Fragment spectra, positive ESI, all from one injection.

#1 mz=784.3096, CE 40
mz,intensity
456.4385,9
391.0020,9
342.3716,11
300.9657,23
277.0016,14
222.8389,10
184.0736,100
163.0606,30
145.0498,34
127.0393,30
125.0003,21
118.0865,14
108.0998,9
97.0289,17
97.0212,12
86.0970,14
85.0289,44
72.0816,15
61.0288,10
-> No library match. No formula scored well. By mass alone: 163.0606 C6H11O5+, 127.0393 C6H7O3+, 118.0865 C5H12NO2+, 97.0289 C5H5O2+, 86.0970 C5H12N+, 85.0289 C4H5O2+, 72.0816 C4H10N+, 61.0288 C2H5O2+. Possible markers: 163.0606 (hexose oxonium). The spectrum may be mixed. Elutes at 1.5 min.

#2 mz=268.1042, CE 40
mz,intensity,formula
268.1046,16,precursor
152.0568,3,
137.0666,2,
136.0617,100,C5H6N5+
-> [M+H]+ of C10H13N5O4; probably Adenosine, Nc1ncnc2c1ncn2C1OC(CO)C(O)C1O or a near isomer. Estimated probability 0.70. Elutes at 1.6 min.
Possible structures for C10H13N5O4 [M+H]+ (probability): 45% Adenosine, Nc1ncnc2c1ncn2C1OC(CO)C(O)C1O; 55% not listed

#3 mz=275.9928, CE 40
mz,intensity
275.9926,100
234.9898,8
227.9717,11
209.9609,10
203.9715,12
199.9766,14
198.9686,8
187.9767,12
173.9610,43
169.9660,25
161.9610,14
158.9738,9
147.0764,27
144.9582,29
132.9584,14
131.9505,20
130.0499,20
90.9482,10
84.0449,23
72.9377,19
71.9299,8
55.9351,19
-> Likely inorganic or metal-containing ion. Estimated probability 0.80. Elutes at 1.4 min.

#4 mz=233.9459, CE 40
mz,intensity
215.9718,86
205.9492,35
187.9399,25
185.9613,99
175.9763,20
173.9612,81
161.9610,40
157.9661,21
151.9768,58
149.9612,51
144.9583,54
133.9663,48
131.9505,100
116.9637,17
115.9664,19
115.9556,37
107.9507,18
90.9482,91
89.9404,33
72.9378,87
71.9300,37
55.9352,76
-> Likely inorganic or metal-containing ion. Estimated probability 0.80. The spectrum may be mixed. Elutes at 1.6 min.

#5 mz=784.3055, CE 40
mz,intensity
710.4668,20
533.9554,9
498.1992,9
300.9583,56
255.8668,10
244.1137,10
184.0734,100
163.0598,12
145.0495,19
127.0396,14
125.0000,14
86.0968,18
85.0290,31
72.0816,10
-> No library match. No formula scored well. By mass alone: 127.0396 C6H7O3+, 86.0968 C5H12N+, 85.0290 C4H5O2+, 72.0816 C4H10N+. The spectrum may be mixed. Elutes at 1.5 min.

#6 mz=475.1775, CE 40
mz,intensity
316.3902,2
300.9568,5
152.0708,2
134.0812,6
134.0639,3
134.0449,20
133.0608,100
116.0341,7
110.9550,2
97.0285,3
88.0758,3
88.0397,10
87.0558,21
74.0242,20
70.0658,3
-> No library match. Ranked ion formulas (unconfirmed): C16H31N2O14+ (score 0.28, explains 83%). By mass alone: 134.0812 C5H12NO3+, 116.0341 C4H6NO3+, 88.0397 C3H6NO2+, 87.0558 C3H7N2O+, 74.0242 C2H4NO2+. Elutes at 1.5 min.

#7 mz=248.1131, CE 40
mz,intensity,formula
248.1129,100,precursor
234.9902,9,
230.1026,23,C10H16NO5+
219.9674,19,
201.9563,28,
182.0815,11,C9H12NO3+
149.9614,11,
131.9506,19,
128.0711,8,C6H10NO2+
126.0550,7,C6H8NO2+
118.0864,11,C5H12NO2+
116.0709,15,C5H10NO2+
98.0605,36,C5H8NO+
97.0287,14,C5H5O2+
90.9483,8,
87.0445,24,C4H7O2+
86.0606,9,C4H8NO+
72.9377,17,
71.9298,7,
70.0657,9,C4H8N+
69.0340,7,C4H5O+
55.9352,10,
-> Ion formula probably C10H18NO6+. This ion alone may not settle the call. Estimated probability 0.86. Elutes at 1.6 min.

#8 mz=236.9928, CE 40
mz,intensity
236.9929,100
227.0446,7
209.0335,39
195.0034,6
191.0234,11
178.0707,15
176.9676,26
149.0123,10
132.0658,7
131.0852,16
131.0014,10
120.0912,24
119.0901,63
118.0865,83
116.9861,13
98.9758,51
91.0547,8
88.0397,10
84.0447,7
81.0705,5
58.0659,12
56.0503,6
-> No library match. No formula scored well. By mass alone: 88.0397 C3H6NO2+, 84.0447 C4H6NO+, 56.0503 C3H6N+. Elutes at 1.3 min.

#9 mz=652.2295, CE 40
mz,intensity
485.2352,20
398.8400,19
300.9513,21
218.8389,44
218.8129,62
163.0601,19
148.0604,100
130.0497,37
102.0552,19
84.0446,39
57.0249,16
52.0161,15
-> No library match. No formula scored well. By mass alone: 130.0497 C5H8NO3+, 102.0552 C4H8NO2+, 84.0446 C4H6NO+. Possible markers: 84.0446 (glutamate or glutamine fragment). Elutes at 1.5 min.

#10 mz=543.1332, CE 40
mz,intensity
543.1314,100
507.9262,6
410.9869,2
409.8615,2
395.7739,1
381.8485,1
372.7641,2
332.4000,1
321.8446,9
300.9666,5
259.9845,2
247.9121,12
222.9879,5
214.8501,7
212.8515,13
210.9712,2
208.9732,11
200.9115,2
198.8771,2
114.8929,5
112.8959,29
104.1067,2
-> Ion formula probably C21H28NaO15+. This scan alone may not settle the call. Elutes at 1.3 min.

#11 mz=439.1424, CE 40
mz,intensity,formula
439.1421,100,precursor
380.0369,3,
379.0309,3,
300.9833,1,
289.8882,1,
277.0895,27,C9H18NaO8+
276.9992,9,
275.9914,2,
234.9910,3,
217.8490,1,
216.9801,3,
210.9686,1,
198.9700,3,CH4NaO10+
186.9697,3,
174.9692,3,
158.9745,1,
144.9588,2,
132.9585,4,
116.0218,1,
109.0285,2,C6H5O2+
97.0286,2,C5H5O2+
72.9377,2,
-> Likely formula C15H28O13 ([M+Na]+, ion C15H28NaO13+). Estimated probability 0.75. Elutes at 1.6 min.
Possible structures for C15H28O13 [M+Na]+ (probability): 5% OCC(O)COC1OC(CO)C(OC2OC(CO)C(O)C(O)C2O)C(O)C1O; 4% OCC1OC(OCC(O)COC2OC(CO)C(O)C(O)C2O)C(O)C(O)C1O; 3% 2-(D-glucopyranosyloxy)-3-hydroxypropyl D-galactopyranoside, OCC(COC1OC(CO)C(O)C(O)C1O)OC1OC(CO)C(O)C(O)C1O; 88% not listed

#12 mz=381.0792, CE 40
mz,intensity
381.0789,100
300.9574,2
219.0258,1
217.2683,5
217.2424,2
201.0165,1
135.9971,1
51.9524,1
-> The ion is C15H18NaO10+. May be an in-source fragment. Elutes at 1.4 min.

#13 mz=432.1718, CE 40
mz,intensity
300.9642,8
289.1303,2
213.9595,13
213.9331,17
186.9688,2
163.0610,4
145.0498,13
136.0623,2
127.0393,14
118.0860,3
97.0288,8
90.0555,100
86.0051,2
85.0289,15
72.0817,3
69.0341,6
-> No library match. Ranked ion formulas (unconfirmed): C15H30NO13+ (score 0.51, explains 73%). Under C15H30NO13+: fragment formulas: 163.0610 C6H11O5+, 145.0498 C6H9O4+, 127.0393 C6H7O3+, 97.0288 C5H5O2+, 85.0289 C4H5O2+, 69.0341 C4H5O+. Elutes at 1.5 min.

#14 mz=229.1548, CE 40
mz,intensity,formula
229.1544,100,precursor
170.0816,1,C8H12NO3+
142.0862,23,C7H12NO2+
124.0757,2,C7H10NO+
116.0709,1,
114.0917,1,C6H12NO+
114.0553,2,C5H8NO2+
96.0812,1,
70.0657,16,C4H8N+ pyrrolinium (proline/pyrrolidine immonium)
60.0815,4,C3H10N+ protonated trimethylamine
59.0738,1,
58.0658,2,C3H8N+
-> Likely Tmap, CC(C(=O)N1CCCC1C(=O)[O-])[N+](C)(C)C (C11H21N2O3, [M]+). Likely class: Carboxylic acids and derivatives. Estimated probability 0.71. Elutes at 1.6 min.
Possible structures for C11H20N2O3 [M]+ (probability): 71% Tmap, CC(C(=O)N1CCCC1C(=O)[O-])[N+](C)(C)C; 29% not listed

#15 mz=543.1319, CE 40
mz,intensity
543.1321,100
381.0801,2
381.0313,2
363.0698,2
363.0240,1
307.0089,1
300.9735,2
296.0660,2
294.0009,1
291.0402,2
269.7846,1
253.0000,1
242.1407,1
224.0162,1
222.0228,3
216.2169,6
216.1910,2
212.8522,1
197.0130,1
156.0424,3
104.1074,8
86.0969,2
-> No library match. No formula scored well. Mass differences fit C6H10O5 to 381.0801, C6H12O6 to 363.0698. By mass alone: 104.1074 C5H14NO+, 86.0969 C5H12N+. Possible markers: 104.1074 (choline), 86.0969 (leucine or isoleucine immonium). Elutes at 1.3 min.

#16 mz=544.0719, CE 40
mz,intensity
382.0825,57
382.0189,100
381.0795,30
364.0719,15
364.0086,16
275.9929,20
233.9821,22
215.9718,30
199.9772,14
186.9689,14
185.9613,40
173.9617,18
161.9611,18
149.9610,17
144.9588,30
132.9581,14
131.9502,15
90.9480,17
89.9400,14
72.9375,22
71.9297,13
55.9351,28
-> Likely inorganic or metal-containing ion. Estimated probability 0.80. The spectrum may be mixed. Elutes at 1.6 min.

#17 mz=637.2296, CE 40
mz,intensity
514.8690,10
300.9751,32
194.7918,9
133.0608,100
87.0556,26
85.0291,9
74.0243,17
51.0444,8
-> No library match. No formula scored well. By mass alone: 87.0556 C3H7N2O+, 85.0291 C4H5O2+, 74.0243 C2H4NO2+. Elutes at 1.5 min.

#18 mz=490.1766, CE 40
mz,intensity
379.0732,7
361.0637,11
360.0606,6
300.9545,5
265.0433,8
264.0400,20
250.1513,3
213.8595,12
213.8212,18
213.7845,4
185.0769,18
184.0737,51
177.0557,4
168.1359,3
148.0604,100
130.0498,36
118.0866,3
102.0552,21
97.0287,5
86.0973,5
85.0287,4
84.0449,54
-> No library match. No formula scored well. By mass alone: 130.0498 C5H8NO3+, 102.0552 C4H8NO2+, 86.0973 C5H12N+, 84.0449 C4H6NO+. Possible markers: 84.0449 (glutamate or glutamine fragment). Elutes at 1.5 min.

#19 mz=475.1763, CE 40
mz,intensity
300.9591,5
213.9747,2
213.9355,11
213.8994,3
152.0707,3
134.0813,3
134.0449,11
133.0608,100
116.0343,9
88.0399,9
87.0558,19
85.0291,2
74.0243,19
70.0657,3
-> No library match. Ranked ion formulas (unconfirmed): C16H31N2O14+ (score 0.25, explains 83%). By mass alone: 116.0343 C4H6NO3+, 88.0399 C3H6NO2+, 87.0558 C3H7N2O+, 74.0243 C2H4NO2+. Elutes at 1.5 min.

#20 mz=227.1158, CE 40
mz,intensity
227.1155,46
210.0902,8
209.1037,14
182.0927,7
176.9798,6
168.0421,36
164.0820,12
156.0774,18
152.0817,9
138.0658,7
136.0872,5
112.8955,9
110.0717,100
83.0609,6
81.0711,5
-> The ion is C9H20KN2O2+. This ion alone may not settle the call. Elutes at 1.3 min.

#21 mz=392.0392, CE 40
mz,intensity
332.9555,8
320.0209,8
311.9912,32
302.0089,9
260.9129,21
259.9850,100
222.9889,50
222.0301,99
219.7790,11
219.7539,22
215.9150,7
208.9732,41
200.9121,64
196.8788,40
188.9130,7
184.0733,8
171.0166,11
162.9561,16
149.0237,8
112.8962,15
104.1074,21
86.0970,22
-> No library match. No formula scored well. By mass alone: 104.1074 C5H14NO+, 86.0970 C5H12N+. Possible markers: 104.1074 (choline). Elutes at 1.3 min.

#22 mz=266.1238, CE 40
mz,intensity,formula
266.1232,39,precursor
248.1130,100,C10H18NO6+
230.1022,19,C10H16NO5+
207.0645,7,
182.9773,6,
182.0811,12,C9H12NO3+
177.0549,31,C10H9O3+
153.0549,9,C8H9O3+
145.0512,12,
144.0478,17,
128.0707,7,C6H10NO2+
123.0754,40,
122.0714,65,
116.0709,16,C5H10NO2+
98.0604,27,C5H8NO+
97.0289,11,C5H5O2+
87.0445,18,C4H7O2+
86.0606,7,C4H8NO+
85.0289,6,C4H5O2+
81.0454,8,
70.0658,5,C4H8N+
69.0342,6,C4H5O+
-> [M+H]+ of C10H19NO7; a weak lead is 1-[(3-carboxypropyl)amino]-1-deoxy-fructofuranose, O=C(O)CCCNCC1(O)OC(CO)C(O)C1O or something close to it. Estimated probability 0.51. Elutes at 1.6 min.
Possible structures for C10H19NO7 [M+H]+ (probability): 37% 1-[(3-carboxypropyl)amino]-1-deoxy-fructofuranose, O=C(O)CCCNCC1(O)OC(CO)C(O)C1O; 3% O=C(O)CCCNCC1(O)OCC(O)C(O)C1O; 60% not listed

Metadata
Species: Triticum aestivum
MS platform: Thermo Q Exactive HF-X Orbitrap
Method: positive polarity, C18
Extract: 80% methanol
Strain: Zhoumai 22
Material: grain
Sample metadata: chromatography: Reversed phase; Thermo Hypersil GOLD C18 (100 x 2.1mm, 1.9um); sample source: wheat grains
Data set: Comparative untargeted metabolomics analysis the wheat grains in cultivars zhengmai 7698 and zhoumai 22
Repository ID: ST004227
